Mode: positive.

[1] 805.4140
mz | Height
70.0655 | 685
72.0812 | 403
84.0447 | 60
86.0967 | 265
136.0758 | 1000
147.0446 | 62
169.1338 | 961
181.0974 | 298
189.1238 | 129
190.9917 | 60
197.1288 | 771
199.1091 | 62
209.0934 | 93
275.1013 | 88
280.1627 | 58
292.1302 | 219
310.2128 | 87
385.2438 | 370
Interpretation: No formula scored well. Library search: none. Eluted at 269 s.

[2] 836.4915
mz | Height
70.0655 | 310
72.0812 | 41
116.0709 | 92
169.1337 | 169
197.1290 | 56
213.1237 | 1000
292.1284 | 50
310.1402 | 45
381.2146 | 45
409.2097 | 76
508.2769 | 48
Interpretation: No formula scored well. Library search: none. Eluted at 334 s.

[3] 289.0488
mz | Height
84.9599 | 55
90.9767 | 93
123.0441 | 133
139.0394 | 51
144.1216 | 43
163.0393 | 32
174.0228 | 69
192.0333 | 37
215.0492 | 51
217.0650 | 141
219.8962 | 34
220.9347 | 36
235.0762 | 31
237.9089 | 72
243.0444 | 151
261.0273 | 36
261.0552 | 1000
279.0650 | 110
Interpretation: Tentative formulas, best first: C10H13N2O6S+ (60% of fragment height). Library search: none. Eluted at 97 s.

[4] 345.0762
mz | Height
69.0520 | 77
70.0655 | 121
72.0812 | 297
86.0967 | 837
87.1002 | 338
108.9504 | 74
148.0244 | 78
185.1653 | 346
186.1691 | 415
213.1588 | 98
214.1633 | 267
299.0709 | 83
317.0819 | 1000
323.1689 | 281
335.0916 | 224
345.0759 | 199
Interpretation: Mass differences fit CO to 317.0819. No formula scored well. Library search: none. Eluted at 252 s.

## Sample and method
Organism or sample type: Parabacteroides distasonis
Instrument: Q Exactive
Study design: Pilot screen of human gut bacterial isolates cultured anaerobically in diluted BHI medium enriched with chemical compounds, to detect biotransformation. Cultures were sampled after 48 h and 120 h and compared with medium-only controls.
Setting: anaerobic culture
Extract: methanol-water (1:1)
Time: 48 h
Medium: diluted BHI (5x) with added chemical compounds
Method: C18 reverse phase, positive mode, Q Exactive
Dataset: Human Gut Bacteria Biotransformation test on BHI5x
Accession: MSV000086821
